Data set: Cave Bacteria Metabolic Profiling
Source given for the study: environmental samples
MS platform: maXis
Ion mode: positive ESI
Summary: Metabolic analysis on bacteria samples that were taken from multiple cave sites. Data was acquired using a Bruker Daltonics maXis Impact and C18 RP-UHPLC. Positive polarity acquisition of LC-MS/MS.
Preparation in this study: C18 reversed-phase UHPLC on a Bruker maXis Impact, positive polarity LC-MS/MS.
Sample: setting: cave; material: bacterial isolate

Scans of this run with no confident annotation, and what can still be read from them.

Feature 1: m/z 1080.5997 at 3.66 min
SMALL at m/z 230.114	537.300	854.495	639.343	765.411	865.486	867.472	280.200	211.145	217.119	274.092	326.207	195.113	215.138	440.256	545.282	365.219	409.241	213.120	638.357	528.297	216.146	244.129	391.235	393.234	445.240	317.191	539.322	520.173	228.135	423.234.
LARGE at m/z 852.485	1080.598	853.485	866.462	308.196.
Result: C49H83N12O15+; most likely C49H82N12O15 as [M+H]+. No structure assigned. The selected precursor is its M+1 isotope peak.

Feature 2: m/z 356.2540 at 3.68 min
SMALL at m/z 155.161	84.080 [C5H10N+]	140.021	116.071 [C5H10NO2+]	153.101 [C8H13N2O+]	197.128 [C10H17N2O2+]	107.052	204.112	159.094	129.100	250.122	338.144	114.088	249.105	253.165	128.071 [C6H10NO2+]	139.084	231.122	121.055	168.117	192.040	183.152	180.028 [C8H6NO4+]	219.104	232.108	99.094	148.075 [C9H10NO+]	244.174.
LARGE at m/z 154.159 [C10H20N+]	146.059 [C9H8NO+]	243.171 [C12H23N2O3+]	211.179 [C12H23N2O+]	98.095 [C6H12N+]	199.087	197.164 [C11H21N2O+]	130.064 [C9H8N+].
Result: C18H34N3O4+; most likely C18H33N3O4 as [M+H]+. No structure assigned. Class: Carboxylic acids and derivatives. This scan alone may not settle the call.

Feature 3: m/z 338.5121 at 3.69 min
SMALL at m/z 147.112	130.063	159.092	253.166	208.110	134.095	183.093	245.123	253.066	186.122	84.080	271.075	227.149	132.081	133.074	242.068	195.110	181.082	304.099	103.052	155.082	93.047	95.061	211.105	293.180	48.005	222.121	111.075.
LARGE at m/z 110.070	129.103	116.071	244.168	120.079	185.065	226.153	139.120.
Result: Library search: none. No formula scored well. Small ions: 116.071 C5H10NO2+, 84.080 C5H10N+. Often a marker: 84.080 (lysine or pipecolate immonium); isomers are possible.

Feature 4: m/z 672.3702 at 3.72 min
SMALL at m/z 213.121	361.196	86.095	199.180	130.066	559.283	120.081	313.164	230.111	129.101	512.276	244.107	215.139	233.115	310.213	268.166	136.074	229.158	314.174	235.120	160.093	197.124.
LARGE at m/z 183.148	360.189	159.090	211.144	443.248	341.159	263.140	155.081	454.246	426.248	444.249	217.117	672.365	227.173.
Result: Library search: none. No formula scored well. Small ions: 86.095 C5H12N+. Often a marker: 86.095 (leucine or isoleucine immonium); isomers are possible.

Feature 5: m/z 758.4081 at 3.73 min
SMALL at m/z 217.134 [C13H17N2O+]	345.184	245.128 [C14H17N2O2+]	199.108 [C9H15N2O3+]	589.308	268.164	758.406 [C37H56N7O10+ precursor]	559.286	341.160	415.235	229.118	491.245	159.091 [C10H11N2+]	360.193	215.135	326.171	143.117 [C7H15N2O+]	171.113 [C8H15N2O2+]	247.130	387.239	229.153 [C11H21N2O3+]	244.126 [C5H18N5O6+]	409.187	211.143	120.079	756.388	228.108	560.288	346.185	659.342	201.122	454.249	267.152.
LARGE at m/z 344.181	227.103	588.302.
Result: C37H56N7O10+; most likely C37H55N7O10 as [M+H]+. No structure assigned. Class: Carboxylic acids and derivatives.
Candidates for C37H55N7O10 [M+H]+, with the chance of each: CC(NC(=O)C(N)C(C)C)C(=O)N1CCCC1C(=O)NC(Cc1ccccc1)C(=O)N1CCCC1C(=O)NC(CCC(=O)O)C(=O)NC(C(=O)O)C(C)C (in silico), p=22%; something else, p=78%

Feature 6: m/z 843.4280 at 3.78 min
SMALL at m/z 603.352	744.361	604.353	745.365	215.141	437.206	169.135 [C9H17N2O+]	244.129	338.140	360.190	230.117	183.146 [C8H20N2NaO+]	213.120	213.089	263.135	227.105	197.130	385.244	155.083	314.175	840.424	325.201	381.175	326.210	605.349	608.315	86.098 [C5H12N+]	136.076 [C8H10NO+]	250.125	253.131	504.287	651.346	409.207	586.352	201.081.
LARGE at m/z 843.428 [C38H60N8NaO12+ precursor].
Result: C38H60N8NaO12+; most likely C38H60N8O12 as [M+Na]+. No structure assigned. This ion alone may not settle the call.

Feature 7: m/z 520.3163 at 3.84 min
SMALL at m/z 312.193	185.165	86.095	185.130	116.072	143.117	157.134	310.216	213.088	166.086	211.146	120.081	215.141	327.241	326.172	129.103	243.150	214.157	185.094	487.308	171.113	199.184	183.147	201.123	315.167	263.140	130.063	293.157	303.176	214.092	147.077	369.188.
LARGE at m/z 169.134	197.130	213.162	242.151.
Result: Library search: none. No formula scored well. Small ions: 116.072 C5H10NO2+, 86.095 C5H12N+. Often a marker: 86.095 (leucine or isoleucine immonium); isomers are possible.

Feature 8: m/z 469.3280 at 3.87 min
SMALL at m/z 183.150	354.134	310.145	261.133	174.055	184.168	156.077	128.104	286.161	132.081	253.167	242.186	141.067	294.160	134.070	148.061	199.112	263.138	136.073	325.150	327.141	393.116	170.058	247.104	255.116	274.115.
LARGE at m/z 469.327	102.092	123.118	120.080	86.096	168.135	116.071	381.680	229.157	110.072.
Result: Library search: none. No formula scored well. Small ions: 123.118 C9H15+, 116.071 C5H10NO2+, 86.096 C5H12N+. Often a marker: 86.096 (leucine or isoleucine immonium); isomers are possible.

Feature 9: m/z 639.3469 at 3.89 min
SMALL at m/z 308.196	395.225	169.096	639.348 [C33H47N6O7+ precursor]	526.255 [C28H36N3O7+]	197.127 [C10H17N2O2+]	498.272	357.162	258.133	244.129 [C10H18N3O4+]	195.109 [C5H15N4O4+]	187.143	383.224	428.199	141.101	215.135	167.117 [C9H15N2O+]	268.164	233.143	169.133 [C9H17N2O+]	143.117	167.078	428.256	312.187 [C10H26N5O6+]	227.103.
LARGE at m/z 427.252	356.157	201.137	229.152	257.129 [C15H17N2O2+]	330.199	427.197	240.169	132.080 [C9H10N+]	183.148 [C10H19N2O+]	211.144 [C11H19N2O2+].
Result: C33H47N6O7+; most likely C33H46N6O7 as [M+H]+. No structure assigned. This scan alone may not settle the call.

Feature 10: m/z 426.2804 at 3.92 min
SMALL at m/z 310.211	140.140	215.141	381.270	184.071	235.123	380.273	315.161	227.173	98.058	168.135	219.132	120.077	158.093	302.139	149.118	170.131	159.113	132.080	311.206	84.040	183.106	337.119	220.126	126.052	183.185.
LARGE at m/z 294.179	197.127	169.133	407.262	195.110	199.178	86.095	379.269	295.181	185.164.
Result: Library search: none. Formula candidates: C22H40N3O3S+ 0.09. Small ions: 86.095 C5H12N+.

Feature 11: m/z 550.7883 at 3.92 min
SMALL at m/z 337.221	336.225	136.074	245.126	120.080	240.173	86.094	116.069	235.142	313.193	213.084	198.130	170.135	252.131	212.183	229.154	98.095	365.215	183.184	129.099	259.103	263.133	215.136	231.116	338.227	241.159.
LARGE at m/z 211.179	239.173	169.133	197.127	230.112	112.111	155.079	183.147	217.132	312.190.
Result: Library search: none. No formula scored well. Small ions: 112.111 C7H14N+, 98.095 C6H12N+.

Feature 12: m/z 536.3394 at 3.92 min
SMALL at m/z 211.141 [C6H19N4O4+]	213.092 [C14H13O2+]	233.160 [C9H21N4O3+]	259.111 [C19H15O+]	398.208	155.082 [C7H11N2O2+]	244.130 [C10H18N3O4+]	296.059	213.114	170.167	203.101	359.206 [C19H27N4O3+]	433.177	185.066 [C6H9N4O3+]	254.106 [C13H12N5O+]	409.196	298.102 [C12H16N3O6+]	147.078 [C5H11N2O3+]	245.119 [C15H17O3+].
LARGE at m/z 197.165 [C11H21N2O+]	225.158	322.215 [C17H28N3O3+]	197.127	159.087 [C5H11N4O2+]	169.170 [C10H21N2+]	169.133 [C9H17N2O+]	229.153 [C11H21N2O3+]	120.081 [C8H10N+]	130.063	129.101 [C6H13N2O+]	215.138	116.068	110.069	344.186 [C20H26NO4+]	226.158	86.095 [C5H12N+].
Result: Best ion formula, uncertain: C27H46N5O6+. This scan alone may not settle the call.

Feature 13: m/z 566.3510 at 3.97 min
SMALL at m/z 114.090 [C6H12NO+]	136.074	120.079 [C8H10N+]	130.049 [C5H8NO3+]	243.170 [C12H23N2O3+]	200.137	212.103 [C9H14N3O3+]	297.115	127.086 [C6H11N2O+]	115.090	213.122	121.082	244.088	170.134	199.179	231.118 [C18H15+]	201.120	155.078	159.083	235.119	270.162 [C16H20N3O+]	239.138 [C12H19N2O3+]	269.112	211.143	230.113 [C9H16N3O4+]	213.083 [C4H13N4O6+].
LARGE at m/z 169.133 [C9H17N2O+]	227.173 [C12H23N2O2+]	255.168	197.126	340.220	263.138	312.188 [C10H26N5O6+]	229.152 [C11H21N2O3+]	215.135	116.068.
Result: C28H48N5O7+; most likely C28H47N5O7 as [M+H]+. No structure assigned. This scan alone may not settle the call.

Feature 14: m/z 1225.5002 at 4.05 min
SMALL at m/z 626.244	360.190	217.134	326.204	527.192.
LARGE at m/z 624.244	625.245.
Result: Composition C58H78N10NaO14S2+; not identified further. This ion alone may not settle the call. Much of the strong signal is not assigned to this ion.

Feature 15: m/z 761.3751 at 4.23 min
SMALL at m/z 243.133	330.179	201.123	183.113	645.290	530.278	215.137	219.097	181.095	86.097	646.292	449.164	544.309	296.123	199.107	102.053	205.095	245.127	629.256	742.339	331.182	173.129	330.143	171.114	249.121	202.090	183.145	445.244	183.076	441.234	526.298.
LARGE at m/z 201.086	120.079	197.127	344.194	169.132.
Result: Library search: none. No formula scored well. Small ions: 102.053 C4H8NO2+, 86.097 C5H12N+.

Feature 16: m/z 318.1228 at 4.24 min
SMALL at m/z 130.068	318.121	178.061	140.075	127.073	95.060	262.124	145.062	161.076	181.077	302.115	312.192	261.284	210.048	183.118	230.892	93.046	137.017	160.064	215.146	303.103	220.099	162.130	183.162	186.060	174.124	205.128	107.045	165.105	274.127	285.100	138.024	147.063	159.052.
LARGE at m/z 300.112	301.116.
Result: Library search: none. Formula candidates: C16H17FN3O3+ 0.58. The first would be C16H16FN3O3 as [M+H]+. Under C16H17FN3O3+: fragments: 300.112 C16H15FN3O2+, 262.124 C15H17FNO2+, 161.076 C11H10F+, 145.062 C5H9N2O3+, 130.068 C6H9FNO+, 107.045 C2H7N2O3+. Losses from the precursor: H2O to 300.112.
